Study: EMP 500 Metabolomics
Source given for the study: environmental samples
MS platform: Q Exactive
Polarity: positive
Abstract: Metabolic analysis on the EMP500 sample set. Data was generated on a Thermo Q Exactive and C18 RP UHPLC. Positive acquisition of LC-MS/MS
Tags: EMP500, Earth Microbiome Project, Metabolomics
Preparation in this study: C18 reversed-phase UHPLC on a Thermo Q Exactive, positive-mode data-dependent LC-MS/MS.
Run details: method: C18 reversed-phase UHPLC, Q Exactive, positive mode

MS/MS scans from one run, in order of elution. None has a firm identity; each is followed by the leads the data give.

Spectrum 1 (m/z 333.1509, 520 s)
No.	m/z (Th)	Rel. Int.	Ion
1	78.038	4
2	84.960	4
3	109.028	5	C6H5O2+
4	128.851	3
5	149.060	16	C9H9O2+
6	246.853	5
7	309.900	4
8	333.151	100	C13H26NaO8+ precursor
Result: Tentatively O=COCCOCCOCCOCCOCCOCCO (C13H26O8, [M+Na]+). This ion alone may not settle the call.

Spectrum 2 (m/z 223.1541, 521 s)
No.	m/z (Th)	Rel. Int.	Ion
1	73.029	100	C3H5O2+
2	73.065	31	C4H9O+
3	84.960	5
4	89.060	88	C4H9O2+
5	107.070	3
6	109.028	4
7	113.964	12
8	114.948	4
9	117.091	25	C6H13O2+
10	131.974	4
11	132.959	8
12	133.086	26
13	137.964	9
14	141.959	10
15	151.097	3
16	153.960	2
17	155.975	45
18	156.983	16
19	159.946	4
20	159.969	10
21	174.993	9
22	177.113	3
23	177.956	29
24	182.996	3
25	195.123	10	C8H19O5+
26	200.972	36
27	201.007	4
28	205.050	3
29	223.154	4	C10H23O5+ precursor
Result: Tentatively 3,6,9,12-Tetraoxatetradecan-1-ol, CCOCCOCCOCCOCCO or a related isomer (C10H22O5, [M+H]+). Likely class: Organooxygen compounds.
Possible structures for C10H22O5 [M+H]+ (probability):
3,6,9,12-Tetraoxatetradecan-1-ol, CCOCCOCCOCCOCCO 0.41
none of these 0.59

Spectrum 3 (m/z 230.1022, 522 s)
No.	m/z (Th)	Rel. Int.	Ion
1	56.050	8	C3H6N+
2	57.034	8	C3H5O+
3	68.050	2
4	69.034	17	C4H5O+
5	81.034	3	C5H5O+
6	84.960	7
7	86.060	2
8	96.044	3
9	98.060	5	C5H8NO+
10	99.044	11	C5H7O2+
11	104.071	71	C4H10NO2+
12	105.074	2
13	108.044	3	C6H6NO+
14	109.028	6	C6H5O2+
15	126.055	24	C6H8NO2+
16	132.065	22	C5H10NO3+
17	138.055	1
18	158.081	2
19	182.081	4	C9H12NO3+
20	182.997	4
21	184.096	4	C9H14NO3+
22	192.910	2
23	200.092	17	C9H14NO4+
24	201.007	4
25	202.010	2
26	202.107	6	C9H16NO4+
27	207.024	4
28	212.092	15	C10H14NO4+
29	230.102	100	C10H16NO5+ precursor
Result: Ion formula C10H16NO5+; adduct and structure open. This scan alone may not settle the call.

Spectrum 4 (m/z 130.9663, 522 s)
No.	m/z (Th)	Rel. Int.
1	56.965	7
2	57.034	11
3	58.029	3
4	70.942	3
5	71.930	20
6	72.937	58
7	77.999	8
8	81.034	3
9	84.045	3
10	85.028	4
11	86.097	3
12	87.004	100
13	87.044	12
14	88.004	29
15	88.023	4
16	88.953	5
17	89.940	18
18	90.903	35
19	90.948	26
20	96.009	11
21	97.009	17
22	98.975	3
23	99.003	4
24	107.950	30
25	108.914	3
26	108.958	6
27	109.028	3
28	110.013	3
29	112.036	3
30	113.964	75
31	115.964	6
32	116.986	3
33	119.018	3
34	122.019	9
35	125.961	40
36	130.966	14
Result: Probably not a sample metabolite as such: iron adduct ion, FeC2H5NO2+.

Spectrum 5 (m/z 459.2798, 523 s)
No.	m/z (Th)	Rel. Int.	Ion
1	73.029	8	C3H5O2+
2	87.044	8	C4H7O2+
3	89.060	100	C4H9O2+
4	133.086	53
5	177.112	13	C8H17O4+
6	447.347	3
Result: Likely decaethylene glycol, OCCOCCOCCOCCOCCOCCOCCOCCOCCOCCO or a close isomer (C20H42O11, [M+H]+). Likely class: Organooxygen compounds.
Possible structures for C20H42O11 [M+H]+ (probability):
decaethylene glycol, OCCOCCOCCOCCOCCOCCOCCOCCOCCOCCO 0.46
none of these 0.54

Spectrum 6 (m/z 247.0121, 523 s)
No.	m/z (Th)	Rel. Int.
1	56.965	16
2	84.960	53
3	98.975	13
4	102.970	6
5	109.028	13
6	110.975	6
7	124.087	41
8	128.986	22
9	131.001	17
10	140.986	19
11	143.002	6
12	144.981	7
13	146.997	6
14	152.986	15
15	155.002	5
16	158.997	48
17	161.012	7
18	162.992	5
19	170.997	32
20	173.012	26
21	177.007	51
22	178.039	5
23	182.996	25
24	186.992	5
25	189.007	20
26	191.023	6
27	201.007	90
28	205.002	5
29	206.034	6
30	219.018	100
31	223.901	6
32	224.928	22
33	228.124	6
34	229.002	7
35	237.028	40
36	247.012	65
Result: Likely metal adduct ion.

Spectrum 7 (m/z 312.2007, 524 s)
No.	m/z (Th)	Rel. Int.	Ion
1	70.023	2
2	73.029	80	C3H5O2+
3	74.032	3
4	84.960	15
5	85.101	2
6	87.044	12	C4H7O2+
7	89.060	100	C4H9O2+
8	90.063	4
9	101.060	2
10	107.070	3
11	109.028	4
12	113.964	4
13	117.055	4
14	131.070	3
15	133.086	53
16	134.089	3
17	141.959	5
18	143.107	2
19	159.970	5
20	175.096	4
21	177.112	9	C8H17O4+
22	192.910	3
23	220.906	4
24	239.148	19	C10H23O6+
25	248.851	3
26	248.900	18
27	266.911	5
28	283.174	2
29	289.812	9
30	312.199	4	C13H30NO7+ precursor
Result: Likely formula C13H26O7 ([M+NH4]+, ion C13H30NO7+). This scan alone may not settle the call.
Possible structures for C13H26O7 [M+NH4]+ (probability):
O=CCCOCCOCCOCCOCCOCCO (in silico) 0.12
OCCOCCOCCOCCOCCOCC1CO1 0.04
none of these 0.84

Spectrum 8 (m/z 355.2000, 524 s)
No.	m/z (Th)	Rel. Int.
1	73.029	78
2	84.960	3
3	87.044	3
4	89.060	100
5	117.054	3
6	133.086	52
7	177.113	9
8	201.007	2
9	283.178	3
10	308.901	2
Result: By mass alone: 89.060 C4H9O2+, 73.029 C3H5O2+. Commonly read as 89.060 (polyethylene glycol unit), though other structures fit. Formula: undetermined. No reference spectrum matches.
